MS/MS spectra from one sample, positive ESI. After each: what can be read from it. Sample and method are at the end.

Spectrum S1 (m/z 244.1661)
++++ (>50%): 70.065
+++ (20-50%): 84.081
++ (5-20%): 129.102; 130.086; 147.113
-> [M+H]+ of C11H21N3O3; a weak lead is Lysylproline, NCCCCC(N)C(=O)N1CCCC1C(=O)O or something close to it. Confidence 0.50. It comes off at 44 s.
Peaks: 70.065: C4H8N+ (C7H14N2O3 lost); 84.081: C5H10N+ (C6H12N2O3 lost); 129.102: C6H13N2O+ (C5H9NO2 lost); 130.086: C6H12NO2+ (C5H10N2O lost); 147.113: C6H15N2O2+ (C5H7NO lost)
Chance of each structure for C11H21N3O3 [M+H]+: Lysylproline, NCCCCC(N)C(=O)N1CCCC1C(=O)O: 0.08; prolyllysine, NCCCCC(NC(=O)C1CCCN1)C(=O)O: 0.08; not listed: 0.84

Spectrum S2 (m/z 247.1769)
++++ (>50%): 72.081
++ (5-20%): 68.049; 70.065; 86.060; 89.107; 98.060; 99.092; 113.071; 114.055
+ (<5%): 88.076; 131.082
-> Likely formula C10H22N4O3 ([M+H]+, ion C10H23N4O3+). Class: Carboxylic acids and derivatives. Confidence 0.86. It comes off at 43 s.
Peaks: 68.049: C4H6N+ (C6H17N3O3 lost); 70.065: C4H8N+ (C6H15N3O3 lost); 72.081: C4H10N+ (C6H13N3O3 lost); 86.060: C4H8NO+ (C6H15N3O2 lost); 88.076: C4H10NO+ (C6H13N3O2 lost); 89.107: C4H13N2+ (C6H10N2O3 lost); 98.060: C5H8NO+ (C5H15N3O2 lost); 99.092: C5H11N2+ (C5H12N2O3 lost); 113.071: C5H9N2O+ (C5H14N2O2 lost); 114.055: C5H8NO2+ (C5H15N3O lost); 131.082: C5H11N2O2+ (C5H12N2O lost)

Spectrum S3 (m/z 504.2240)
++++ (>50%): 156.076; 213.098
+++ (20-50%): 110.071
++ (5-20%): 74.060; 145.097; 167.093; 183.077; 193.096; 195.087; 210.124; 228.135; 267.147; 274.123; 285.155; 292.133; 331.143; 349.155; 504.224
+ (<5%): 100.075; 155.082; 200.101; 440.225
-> Likely formula C19H33N7O7S ([M+H]+, ion C19H34N7O7S+). Class: Polypeptides. Confidence 0.76. It comes off at 41 s.
Peaks: 74.060: C3H8NO+; 100.075: C5H10NO+; 110.071: C5H8N3+; 145.097: C6H13N2O2+; 155.082: C7H11N2O2+; 156.076: C6H10N3O2+; 167.093: C7H11N4O+; 183.077: C8H11N2O3+; 195.087: C8H11N4O2+; 210.124: C10H16N3O2+; 213.098: C8H13N4O3+; 228.135: C10H18N3O3+; 331.143: C13H23N4O4S+ (C6H11N3O3 lost); 349.155: C13H25N4O5S+ (C6H9N3O2 lost); 440.225: C18H30N7O6+ (CH4OS lost); 504.224: precursor

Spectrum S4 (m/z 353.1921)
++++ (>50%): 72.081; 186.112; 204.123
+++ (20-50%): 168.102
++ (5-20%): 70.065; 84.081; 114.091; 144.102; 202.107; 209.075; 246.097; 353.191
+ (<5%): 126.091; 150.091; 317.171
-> Likely formula C14H28N2O8 ([M+H]+, ion C14H29N2O8+). Confidence 0.84. It comes off at 44 s.
Peaks: 70.065: C4H8N+; 72.081: C4H10N+; 84.081: C5H10N+; 114.091: C6H12NO+; 126.091: C7H12NO+; 144.102: C7H14NO2+; 150.091: C9H12NO+; 168.102: C9H14NO2+ (C5H15NO6 lost); 186.112: C9H16NO3+ (C5H13NO5 lost); 202.107: C9H16NO4+ (C5H13NO4 lost); 204.123: C9H18NO4+ (C5H11NO4 lost); 317.171: C14H25N2O6+ (2 H2O lost); 353.191: precursor

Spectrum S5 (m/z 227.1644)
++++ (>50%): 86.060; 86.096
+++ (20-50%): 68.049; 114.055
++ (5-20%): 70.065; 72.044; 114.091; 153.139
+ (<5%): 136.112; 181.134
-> Small ions: 153.139 C9H17N2+. It comes off at 35 s.

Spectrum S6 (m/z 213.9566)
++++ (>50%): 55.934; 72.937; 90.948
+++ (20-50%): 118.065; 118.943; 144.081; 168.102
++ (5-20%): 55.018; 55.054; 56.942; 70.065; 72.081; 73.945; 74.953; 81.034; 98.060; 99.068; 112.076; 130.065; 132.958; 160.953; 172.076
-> Reads as iron adduct ion (FeC6H6O5+). Confidence 0.88. It comes off at 34 s.

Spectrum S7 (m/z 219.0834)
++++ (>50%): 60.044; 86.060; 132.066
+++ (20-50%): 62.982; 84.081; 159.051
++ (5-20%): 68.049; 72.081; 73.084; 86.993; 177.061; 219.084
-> Small ions: 86.060 C4H8NO+, 84.081 C5H10N+, 72.081 C4H10N+, 68.049 C4H6N+, 60.044 C2H6NO+. Often a marker: 84.081 (lysine or pipecolate immonium); isomers are possible. It comes off at 47 s.

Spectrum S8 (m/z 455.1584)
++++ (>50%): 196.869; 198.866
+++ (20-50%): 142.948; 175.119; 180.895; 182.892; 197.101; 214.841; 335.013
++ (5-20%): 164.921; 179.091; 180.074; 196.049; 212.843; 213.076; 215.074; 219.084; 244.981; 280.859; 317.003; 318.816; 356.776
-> Tentative composition C17H28N4NaO7S+. Another ion of the same compound would help confirm this. Some main peaks are unassigned, so the spectrum may be mixed. It comes off at 46 s.

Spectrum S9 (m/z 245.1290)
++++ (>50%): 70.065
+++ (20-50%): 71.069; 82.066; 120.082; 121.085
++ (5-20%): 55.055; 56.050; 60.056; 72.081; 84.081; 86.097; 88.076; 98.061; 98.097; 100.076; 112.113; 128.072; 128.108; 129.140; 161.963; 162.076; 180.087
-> Likely formula C14H16N2O2 ([M+H]+, ion C14H17N2O2+). Confidence 0.72. It comes off at 41 s.
Peaks: 55.055: C4H7+ (C10H10N2O2 lost); 56.050: C3H6N+ (C11H11NO2 lost); 70.065: C4H8N+ (C10H9NO2 lost); 72.081: C4H10N+ (C10H7NO2 lost); 82.066: C5H8N+ (C9H9NO2 lost); 84.081: C5H10N+ (C9H7NO2 lost); 86.097: C5H12N+ (C9H5NO2 lost); 88.076: C4H10NO+ (C10H7NO lost); 98.061: C5H8NO+ (C9H9NO lost); 98.097: C6H12N+ (C8H5NO2 lost); 100.076: C5H10NO+ (C9H7NO lost); 120.082: C8H10N+ (C6H7NO2 lost); 128.072: C6H10NO2+ (C8H7N lost)
Chance of each structure for C14H16N2O2 [M+H]+: cyclo(L-Phe-D-Pro), O=C1NC(Cc2ccccc2)C(=O)N2CCCC12: 0.35; not listed: 0.65

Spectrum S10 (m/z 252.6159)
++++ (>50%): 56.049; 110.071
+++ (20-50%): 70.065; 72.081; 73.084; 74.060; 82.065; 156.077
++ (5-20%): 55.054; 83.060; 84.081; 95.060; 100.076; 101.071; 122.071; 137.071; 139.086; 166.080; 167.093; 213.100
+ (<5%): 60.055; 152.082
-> No confident match or formula. It comes off at 42 s.

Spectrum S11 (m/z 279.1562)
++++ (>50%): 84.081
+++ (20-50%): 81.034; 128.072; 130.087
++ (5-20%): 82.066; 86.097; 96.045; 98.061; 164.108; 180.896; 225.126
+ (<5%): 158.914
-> Small ions: 98.061 C5H8NO+, 86.097 C5H12N+, 84.081 C5H10N+, 82.066 C5H8N+, 81.034 C5H5O+. Often a marker: 84.081 (lysine or pipecolate immonium); isomers are possible. It comes off at 45 s.

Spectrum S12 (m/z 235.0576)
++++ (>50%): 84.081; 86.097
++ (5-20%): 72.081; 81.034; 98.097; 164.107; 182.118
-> Small ions: 86.097 C5H12N+, 84.081 C5H10N+, 81.034 C5H5O+, 72.081 C4H10N+. Often a marker: 86.097 (leucine or isoleucine immonium), 84.081 (lysine or pipecolate immonium); isomers are possible. Formula candidates: C8H15N2O2S2+ 0.43. It comes off at 45 s.

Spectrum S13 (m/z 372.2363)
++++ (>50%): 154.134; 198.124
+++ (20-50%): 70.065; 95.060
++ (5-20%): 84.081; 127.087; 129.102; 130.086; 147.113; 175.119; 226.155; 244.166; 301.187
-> Small ions: 154.134 C8H16N3+, 147.113 C6H15N2O2+, 130.086 C6H12NO2+, 129.102 C6H13N2O+, 127.087 C6H11N2O+, 95.060 C5H7N2+, 84.081 C5H10N+, 70.065 C4H8N+. Often a marker: 70.065 (proline immonium); isomers are possible. Formula candidates: C15H30N7O4+ 0.10. It comes off at 47 s.

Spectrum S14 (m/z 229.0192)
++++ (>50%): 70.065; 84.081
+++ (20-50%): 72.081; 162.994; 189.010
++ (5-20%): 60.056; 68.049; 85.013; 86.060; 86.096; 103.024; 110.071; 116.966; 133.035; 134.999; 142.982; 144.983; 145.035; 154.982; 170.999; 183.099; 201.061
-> Not annotated. It comes off at 40 s.

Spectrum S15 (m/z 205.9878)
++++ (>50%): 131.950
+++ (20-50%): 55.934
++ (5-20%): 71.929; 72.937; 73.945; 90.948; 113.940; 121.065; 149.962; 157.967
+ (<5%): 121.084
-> Reads as inorganic or metal-containing ion. Confidence 0.80. It comes off at 38 s.

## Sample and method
Species: Burkholderia
Instrument: Orbitrap ID-X
Preparation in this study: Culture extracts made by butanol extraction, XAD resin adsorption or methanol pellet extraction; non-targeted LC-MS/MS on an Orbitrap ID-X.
Sample metadata: method: Orbitrap ID-X LC-MS/MS; medium: 2S4G; extract: methanol pellet extraction
Dataset: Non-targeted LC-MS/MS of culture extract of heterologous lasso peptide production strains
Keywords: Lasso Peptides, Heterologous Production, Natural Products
